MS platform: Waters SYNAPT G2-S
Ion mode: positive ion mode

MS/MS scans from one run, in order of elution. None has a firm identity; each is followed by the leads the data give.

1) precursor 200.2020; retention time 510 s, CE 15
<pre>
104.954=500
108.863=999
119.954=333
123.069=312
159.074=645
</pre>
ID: Best ion formula, uncertain: C12H26NO+. A better scan would help confirm this. Some main peaks are unassigned, so the spectrum may be mixed. The spectrum may be mixed.

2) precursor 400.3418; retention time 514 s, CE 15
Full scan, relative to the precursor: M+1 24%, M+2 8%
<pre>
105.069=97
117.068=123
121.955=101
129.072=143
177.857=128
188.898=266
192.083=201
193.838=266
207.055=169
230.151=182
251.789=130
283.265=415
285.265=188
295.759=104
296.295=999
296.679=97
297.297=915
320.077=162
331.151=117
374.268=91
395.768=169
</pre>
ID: Ion formula C23H46NO4+; adduct and structure open.

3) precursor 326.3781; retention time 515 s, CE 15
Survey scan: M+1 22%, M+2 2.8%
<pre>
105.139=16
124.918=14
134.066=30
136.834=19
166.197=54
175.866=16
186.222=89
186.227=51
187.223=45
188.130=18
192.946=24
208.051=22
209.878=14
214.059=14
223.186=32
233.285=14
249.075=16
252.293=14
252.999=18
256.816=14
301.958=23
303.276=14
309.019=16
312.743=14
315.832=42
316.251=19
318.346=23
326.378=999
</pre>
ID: Best ion formula, uncertain: C22H48N+.

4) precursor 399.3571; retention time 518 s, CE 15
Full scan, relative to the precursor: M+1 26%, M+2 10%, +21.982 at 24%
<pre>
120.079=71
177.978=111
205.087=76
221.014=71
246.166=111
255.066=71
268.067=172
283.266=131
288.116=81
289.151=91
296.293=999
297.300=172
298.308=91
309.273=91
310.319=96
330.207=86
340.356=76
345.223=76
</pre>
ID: Best ion formula, uncertain: C23H47N2O3+.
Annotated peaks: m/z 340.356 C22H46NO+ loss of CHNO2; m/z 298.308 C19H40NO+; m/z 296.293 C19H38NO+
Structure candidates for C23H46N2O3 [M+H]+, most likely first: pendecamaine, CCCCCCCCCCCCCCCC(=O)NCCC[N+](C)(C)CC(=O)[O-] 0.45; none of these 0.55

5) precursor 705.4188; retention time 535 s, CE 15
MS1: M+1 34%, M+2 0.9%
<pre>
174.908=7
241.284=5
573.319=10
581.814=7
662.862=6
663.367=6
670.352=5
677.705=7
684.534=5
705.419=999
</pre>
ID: Best ion formula, uncertain: C37H62NaO11+. Another ion of the same compound would help confirm this.

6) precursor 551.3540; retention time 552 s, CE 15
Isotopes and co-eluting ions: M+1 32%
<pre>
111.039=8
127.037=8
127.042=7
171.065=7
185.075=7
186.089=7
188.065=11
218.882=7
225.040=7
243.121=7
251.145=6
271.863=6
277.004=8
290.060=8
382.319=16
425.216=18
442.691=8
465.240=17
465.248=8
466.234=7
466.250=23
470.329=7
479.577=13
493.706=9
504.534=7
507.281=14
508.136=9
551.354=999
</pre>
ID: Ion formula C29H52NaO8+; adduct and structure open. A better scan would help confirm this.

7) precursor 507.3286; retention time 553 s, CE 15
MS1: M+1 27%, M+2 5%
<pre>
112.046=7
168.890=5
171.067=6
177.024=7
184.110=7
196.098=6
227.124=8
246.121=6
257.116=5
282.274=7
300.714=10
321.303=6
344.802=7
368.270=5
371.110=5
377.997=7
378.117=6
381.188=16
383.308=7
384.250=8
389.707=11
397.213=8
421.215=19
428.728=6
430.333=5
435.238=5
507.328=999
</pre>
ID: Best ion formula, uncertain: C29H47O7+. A better scan would help confirm this.

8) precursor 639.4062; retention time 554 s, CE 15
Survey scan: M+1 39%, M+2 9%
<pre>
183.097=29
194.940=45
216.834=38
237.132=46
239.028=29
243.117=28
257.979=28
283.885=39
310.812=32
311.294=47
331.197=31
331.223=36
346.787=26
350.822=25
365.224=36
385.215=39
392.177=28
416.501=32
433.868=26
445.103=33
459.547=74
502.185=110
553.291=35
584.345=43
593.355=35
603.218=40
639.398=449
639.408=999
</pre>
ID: Best ion formula, uncertain: C35H59O10+. A better scan would help confirm this.

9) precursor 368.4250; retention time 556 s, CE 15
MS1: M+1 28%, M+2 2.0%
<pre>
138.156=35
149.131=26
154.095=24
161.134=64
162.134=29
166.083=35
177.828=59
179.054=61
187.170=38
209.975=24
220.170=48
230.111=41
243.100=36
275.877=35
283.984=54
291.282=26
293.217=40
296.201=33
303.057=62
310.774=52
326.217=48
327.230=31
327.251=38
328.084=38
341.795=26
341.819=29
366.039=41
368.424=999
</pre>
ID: Best ion formula, uncertain: C25H54N+.

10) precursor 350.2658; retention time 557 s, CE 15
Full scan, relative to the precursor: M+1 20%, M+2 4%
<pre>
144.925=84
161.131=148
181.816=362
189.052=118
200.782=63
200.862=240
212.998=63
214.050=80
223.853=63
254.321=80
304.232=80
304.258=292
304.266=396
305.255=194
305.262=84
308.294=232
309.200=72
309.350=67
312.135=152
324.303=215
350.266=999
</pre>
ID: Best ion formula, uncertain: C19H37NNaO3+. Another ion of the same compound would help confirm this. Some main peaks are unassigned, so the spectrum may be mixed.

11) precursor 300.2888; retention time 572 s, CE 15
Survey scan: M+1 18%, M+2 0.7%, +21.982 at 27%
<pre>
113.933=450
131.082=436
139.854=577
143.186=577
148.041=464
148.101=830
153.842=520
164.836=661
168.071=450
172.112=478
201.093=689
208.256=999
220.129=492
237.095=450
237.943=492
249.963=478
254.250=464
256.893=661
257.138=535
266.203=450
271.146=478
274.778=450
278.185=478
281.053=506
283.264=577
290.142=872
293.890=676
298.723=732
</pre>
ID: Best ion formula, uncertain: C18H38NO2+. Some main peaks are unassigned, so the spectrum may be mixed.

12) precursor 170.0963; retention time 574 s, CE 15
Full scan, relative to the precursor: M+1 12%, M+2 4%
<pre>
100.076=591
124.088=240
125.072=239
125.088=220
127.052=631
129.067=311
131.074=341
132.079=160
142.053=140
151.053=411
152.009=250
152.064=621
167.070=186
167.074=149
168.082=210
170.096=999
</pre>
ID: Ion formula C12H12N+; adduct and structure open. A better scan would help confirm this. Some main peaks are unassigned, so the spectrum may be mixed.

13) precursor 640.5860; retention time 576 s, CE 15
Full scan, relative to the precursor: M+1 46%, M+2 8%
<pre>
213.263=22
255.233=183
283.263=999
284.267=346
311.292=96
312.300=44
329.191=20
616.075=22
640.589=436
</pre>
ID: Best ion formula, uncertain: C39H78NO5+.
Annotated peaks: m/z 640.589 C39H78NO5+ (precursor); m/z 283.263 C18H35O2+; m/z 255.233 C16H31O2+

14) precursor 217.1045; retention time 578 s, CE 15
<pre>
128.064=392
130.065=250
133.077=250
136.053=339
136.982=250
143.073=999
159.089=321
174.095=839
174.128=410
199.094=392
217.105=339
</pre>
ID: Precursor loses H2O to 199.094. The spectrum may be mixed.

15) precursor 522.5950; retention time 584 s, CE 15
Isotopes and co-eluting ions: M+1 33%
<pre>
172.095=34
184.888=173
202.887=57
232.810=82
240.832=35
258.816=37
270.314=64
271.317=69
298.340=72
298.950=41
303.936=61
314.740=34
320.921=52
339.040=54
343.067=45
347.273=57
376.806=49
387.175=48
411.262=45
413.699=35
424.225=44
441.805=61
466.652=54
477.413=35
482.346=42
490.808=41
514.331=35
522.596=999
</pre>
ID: Best ion formula, uncertain: C36H76N+. A better scan would help confirm this.

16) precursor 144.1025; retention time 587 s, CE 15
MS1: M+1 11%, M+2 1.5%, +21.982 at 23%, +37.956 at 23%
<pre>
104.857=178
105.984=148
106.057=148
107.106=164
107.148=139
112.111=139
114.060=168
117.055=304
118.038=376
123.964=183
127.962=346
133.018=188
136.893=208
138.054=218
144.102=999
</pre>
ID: Ion formula C7H14NO2+; adduct and structure open. A better scan would help confirm this. Some main peaks are unassigned, so the spectrum may be mixed.

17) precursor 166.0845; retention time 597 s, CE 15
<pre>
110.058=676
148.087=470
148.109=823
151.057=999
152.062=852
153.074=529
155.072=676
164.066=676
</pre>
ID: Best ion formula, uncertain: C7H13NNaO2+. Another ion of the same compound would help confirm this. Some main peaks are unassigned, so the spectrum may be mixed. The spectrum may be mixed.

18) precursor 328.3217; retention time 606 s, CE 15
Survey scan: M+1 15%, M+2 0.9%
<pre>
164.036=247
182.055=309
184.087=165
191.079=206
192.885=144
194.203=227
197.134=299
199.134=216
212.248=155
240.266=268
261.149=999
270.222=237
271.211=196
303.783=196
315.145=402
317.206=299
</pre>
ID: Best ion formula, uncertain: C20H42NO2+. A better scan would help confirm this. Some main peaks are unassigned, so the spectrum may be mixed.

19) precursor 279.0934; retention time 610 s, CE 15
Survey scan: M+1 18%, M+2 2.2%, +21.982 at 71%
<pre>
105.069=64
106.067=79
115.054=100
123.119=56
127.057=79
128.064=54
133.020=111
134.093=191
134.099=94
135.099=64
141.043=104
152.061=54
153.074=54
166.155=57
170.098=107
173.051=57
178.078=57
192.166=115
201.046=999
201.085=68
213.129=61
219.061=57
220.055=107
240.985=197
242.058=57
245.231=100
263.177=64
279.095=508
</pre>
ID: Tentatively Triphenylphosphine oxide, O=P(c1ccccc1)(c1ccccc1)c1ccccc1 (C18H15OP, [M+H]+).
Annotated peaks: m/z 279.095 C18H16OP+ (precursor); m/z 201.046 C12H10OP+ loss of C6H6
Structure candidates for C18H15OP [M+H]+, most likely first: Triphenylphosphine oxide, O=P(c1ccccc1)(c1ccccc1)c1ccccc1 0.62; none of these 0.38
